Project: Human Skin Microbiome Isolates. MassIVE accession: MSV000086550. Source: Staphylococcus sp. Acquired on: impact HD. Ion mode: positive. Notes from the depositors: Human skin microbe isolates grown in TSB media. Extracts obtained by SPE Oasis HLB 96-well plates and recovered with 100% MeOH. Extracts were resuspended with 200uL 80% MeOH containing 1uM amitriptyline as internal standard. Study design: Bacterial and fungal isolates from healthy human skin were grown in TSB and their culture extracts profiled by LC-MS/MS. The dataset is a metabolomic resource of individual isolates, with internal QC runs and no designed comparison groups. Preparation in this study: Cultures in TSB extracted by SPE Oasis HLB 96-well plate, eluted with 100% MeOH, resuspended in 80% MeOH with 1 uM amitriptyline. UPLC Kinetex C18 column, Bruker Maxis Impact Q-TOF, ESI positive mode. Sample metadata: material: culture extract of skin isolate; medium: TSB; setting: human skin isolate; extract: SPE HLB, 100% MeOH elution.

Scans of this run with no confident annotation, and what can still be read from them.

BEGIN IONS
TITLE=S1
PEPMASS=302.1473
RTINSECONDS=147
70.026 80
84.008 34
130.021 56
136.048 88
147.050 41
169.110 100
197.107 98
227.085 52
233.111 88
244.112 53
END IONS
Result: By mass alone: 84.008 C3H2NO2+. No confident formula. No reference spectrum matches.

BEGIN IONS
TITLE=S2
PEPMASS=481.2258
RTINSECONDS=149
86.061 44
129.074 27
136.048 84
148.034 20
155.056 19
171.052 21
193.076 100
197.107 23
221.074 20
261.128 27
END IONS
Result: No confident formula. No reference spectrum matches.

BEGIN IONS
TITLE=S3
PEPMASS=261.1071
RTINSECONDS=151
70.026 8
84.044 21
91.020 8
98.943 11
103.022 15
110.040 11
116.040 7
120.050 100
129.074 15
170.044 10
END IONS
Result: Mass differences fit C3H9NO2 to 170.044. By mass alone: 84.044 C4H6NO+. Often a marker: 84.044 (glutamate or glutamine fragment); isomers are possible. No confident formula. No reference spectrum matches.

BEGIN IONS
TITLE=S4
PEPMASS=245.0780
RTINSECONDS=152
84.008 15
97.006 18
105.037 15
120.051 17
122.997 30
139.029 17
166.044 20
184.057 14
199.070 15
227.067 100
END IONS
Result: Mass differences fit H2O to 227.067. By mass alone: 84.008 C3H2NO2+. Formula candidates: C9H13N2O6+ (25% of fragment height). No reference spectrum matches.

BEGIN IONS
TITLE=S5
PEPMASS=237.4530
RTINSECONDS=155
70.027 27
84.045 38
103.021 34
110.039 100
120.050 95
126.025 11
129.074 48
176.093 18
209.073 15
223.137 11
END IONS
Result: No confident formula. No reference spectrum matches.

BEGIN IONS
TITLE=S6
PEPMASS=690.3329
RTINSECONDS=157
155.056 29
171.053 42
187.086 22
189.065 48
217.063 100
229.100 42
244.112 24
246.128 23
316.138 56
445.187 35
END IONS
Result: No confident formula. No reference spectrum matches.

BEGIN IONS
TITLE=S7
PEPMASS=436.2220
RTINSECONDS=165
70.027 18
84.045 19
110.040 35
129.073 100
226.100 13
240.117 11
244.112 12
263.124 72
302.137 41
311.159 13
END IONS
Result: By mass alone: 84.045 C4H6NO+. Often a marker: 84.045 (glutamate or glutamine fragment); isomers are possible. No confident formula. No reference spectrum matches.

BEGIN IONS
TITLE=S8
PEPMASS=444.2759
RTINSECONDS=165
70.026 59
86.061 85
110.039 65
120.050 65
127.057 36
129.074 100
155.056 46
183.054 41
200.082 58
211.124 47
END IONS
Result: No confident formula. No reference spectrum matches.

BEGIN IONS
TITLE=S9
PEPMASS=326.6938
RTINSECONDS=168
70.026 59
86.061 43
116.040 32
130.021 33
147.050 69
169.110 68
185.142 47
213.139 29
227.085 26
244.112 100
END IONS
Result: No confident formula. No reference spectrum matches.

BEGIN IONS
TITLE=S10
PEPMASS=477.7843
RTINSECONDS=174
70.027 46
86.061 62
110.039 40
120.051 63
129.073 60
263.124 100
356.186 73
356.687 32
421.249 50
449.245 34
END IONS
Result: No confident formula. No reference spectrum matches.

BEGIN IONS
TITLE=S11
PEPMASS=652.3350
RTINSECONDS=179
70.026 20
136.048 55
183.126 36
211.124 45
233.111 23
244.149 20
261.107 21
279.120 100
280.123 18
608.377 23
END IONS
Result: No confident formula. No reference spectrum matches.

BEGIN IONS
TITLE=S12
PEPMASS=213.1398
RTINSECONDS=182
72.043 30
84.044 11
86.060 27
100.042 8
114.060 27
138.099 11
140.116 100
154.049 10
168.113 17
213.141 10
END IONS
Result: No confident formula. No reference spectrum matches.

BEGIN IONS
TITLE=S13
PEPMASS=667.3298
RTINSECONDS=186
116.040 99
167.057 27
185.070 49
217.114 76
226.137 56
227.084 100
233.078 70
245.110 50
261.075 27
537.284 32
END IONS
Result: No confident formula. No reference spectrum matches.

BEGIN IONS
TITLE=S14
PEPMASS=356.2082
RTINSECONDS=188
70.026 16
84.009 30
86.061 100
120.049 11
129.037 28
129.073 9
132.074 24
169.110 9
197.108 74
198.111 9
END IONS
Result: By mass alone: 84.009 C3H2NO2+. No confident formula. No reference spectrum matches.

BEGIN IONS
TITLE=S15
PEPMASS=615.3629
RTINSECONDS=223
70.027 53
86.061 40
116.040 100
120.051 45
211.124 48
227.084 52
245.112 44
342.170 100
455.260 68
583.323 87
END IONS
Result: No confident formula. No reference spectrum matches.

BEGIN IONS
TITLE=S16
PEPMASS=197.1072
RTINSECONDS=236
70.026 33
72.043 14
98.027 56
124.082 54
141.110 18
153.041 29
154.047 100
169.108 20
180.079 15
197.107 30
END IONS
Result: Mass differences fit NH3 to 180.079. No confident formula. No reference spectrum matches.

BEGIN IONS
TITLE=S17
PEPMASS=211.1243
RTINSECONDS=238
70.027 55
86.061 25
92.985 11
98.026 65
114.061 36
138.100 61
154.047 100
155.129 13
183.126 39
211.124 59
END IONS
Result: No confident formula. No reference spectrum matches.

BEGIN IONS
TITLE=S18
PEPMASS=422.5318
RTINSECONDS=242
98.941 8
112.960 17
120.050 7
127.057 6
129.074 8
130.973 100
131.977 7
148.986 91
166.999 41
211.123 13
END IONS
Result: Reads as inorganic or metal-containing ion.

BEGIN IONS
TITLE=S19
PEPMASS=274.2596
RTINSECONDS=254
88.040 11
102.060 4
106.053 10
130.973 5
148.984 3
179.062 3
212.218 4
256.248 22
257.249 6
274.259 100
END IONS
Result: Mass differences fit H2O to 256.248. No confident formula. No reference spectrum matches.

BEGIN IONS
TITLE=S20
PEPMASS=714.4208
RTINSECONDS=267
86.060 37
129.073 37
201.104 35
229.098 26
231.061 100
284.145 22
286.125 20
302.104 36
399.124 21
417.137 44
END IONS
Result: By mass alone: 86.060 C4H8NO+. No confident formula. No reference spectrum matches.

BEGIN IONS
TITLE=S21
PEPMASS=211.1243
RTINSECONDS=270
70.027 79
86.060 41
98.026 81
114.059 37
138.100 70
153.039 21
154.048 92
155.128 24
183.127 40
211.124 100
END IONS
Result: No confident formula. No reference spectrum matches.

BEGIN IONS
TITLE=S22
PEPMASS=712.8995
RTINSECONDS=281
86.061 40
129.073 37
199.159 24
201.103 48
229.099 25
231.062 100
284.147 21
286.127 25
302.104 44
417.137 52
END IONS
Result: No confident formula. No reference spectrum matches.

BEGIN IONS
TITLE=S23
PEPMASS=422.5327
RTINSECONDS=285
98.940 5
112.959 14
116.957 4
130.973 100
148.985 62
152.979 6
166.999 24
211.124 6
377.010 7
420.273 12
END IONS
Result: Reads as inorganic or metal-containing ion.

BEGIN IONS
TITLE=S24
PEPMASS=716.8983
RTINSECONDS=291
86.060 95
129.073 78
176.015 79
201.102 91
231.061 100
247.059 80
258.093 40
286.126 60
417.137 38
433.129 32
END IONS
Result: By mass alone: 86.060 C4H8NO+. No confident formula. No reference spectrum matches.

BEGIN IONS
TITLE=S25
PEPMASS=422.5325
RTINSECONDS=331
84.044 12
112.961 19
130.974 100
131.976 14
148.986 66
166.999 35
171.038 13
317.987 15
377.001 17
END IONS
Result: Reads as inorganic or metal-containing ion.

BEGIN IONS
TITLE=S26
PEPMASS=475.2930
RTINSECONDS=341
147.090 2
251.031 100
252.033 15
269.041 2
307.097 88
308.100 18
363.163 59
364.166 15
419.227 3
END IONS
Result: Tentative composition C26H35N8O+. Another ion of the same compound would help confirm this. Some main peaks are unassigned, so the spectrum may be mixed.

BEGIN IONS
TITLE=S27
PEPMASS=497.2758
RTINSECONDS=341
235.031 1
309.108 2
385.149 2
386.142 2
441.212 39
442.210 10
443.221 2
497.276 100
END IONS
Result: Tentative composition C26H34N8NaO+. A better scan would help confirm this.
Annotated peaks: 497.276 precursor; 441.212 C22H26N8NaO+; 385.149 C18H18N8NaO+

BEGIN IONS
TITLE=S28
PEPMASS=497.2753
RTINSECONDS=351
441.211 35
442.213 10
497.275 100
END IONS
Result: Tentative composition C27H37N4O5+. A better scan would help confirm this.

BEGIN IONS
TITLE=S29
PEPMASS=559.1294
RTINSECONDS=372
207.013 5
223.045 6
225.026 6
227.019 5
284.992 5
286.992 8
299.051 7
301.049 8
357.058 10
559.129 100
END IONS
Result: Tentative composition C26H25ClN6NaO3S+. A better scan would help confirm this.
Possible structures for C26H25ClN6O3S [M+Na]+ (probability): N#CCCN(C1CCCC1)S(=O)(=O)c1ccc(Nc2ncc3c(n2)-c2ccc(Cl)cc2NC(=O)C3)cc1, p=8%; [C-]#[N+]CCN(C1CCCC1)S(=O)(=O)c1ccc(Nc2ncc3c(n2)-c2ccc(Cl)cc2NC(=O)C3)cc1, p=3%; none of these, p=89%
Annotated peaks: 559.129 precursor; 227.019 C7H9ClN2NaO3+

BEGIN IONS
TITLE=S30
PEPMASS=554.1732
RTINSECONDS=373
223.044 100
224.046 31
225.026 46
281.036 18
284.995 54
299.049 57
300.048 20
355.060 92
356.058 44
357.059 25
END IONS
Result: Tentative composition C26H29ClN7O3S+. Another ion of the same compound would help confirm this.
Annotated peaks: 300.048 C19H10NOS+; 284.995 C8H6ClN6O2S+; 281.036 C17H10ClO2+; 225.026 C10H10ClN2S+

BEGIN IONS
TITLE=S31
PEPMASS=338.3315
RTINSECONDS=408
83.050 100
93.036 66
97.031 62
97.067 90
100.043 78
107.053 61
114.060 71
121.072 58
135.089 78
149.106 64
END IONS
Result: No confident formula. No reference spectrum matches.

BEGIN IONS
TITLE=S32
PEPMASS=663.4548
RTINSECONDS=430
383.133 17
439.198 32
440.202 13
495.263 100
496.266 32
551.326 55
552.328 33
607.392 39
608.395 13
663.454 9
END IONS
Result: Composition C42H64O4P+; not identified further. A better scan would help confirm this.

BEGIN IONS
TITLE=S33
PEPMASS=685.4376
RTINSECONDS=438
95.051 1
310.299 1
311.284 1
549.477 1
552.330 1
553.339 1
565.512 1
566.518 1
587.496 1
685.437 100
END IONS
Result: Tentative composition C37H67O7P2+. A better scan would help confirm this.

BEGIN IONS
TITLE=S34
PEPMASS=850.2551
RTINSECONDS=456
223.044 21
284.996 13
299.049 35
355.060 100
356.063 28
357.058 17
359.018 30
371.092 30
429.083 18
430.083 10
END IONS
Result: Tentative composition C42H44NO18+. Another ion of the same compound would help confirm this.
Annotated peaks: 430.083 C13H20NO15+; 429.083 C21H17O10+; 371.092 C23H15O5+; 284.996 C6H7NO12+•; 223.044 C7H11O8+
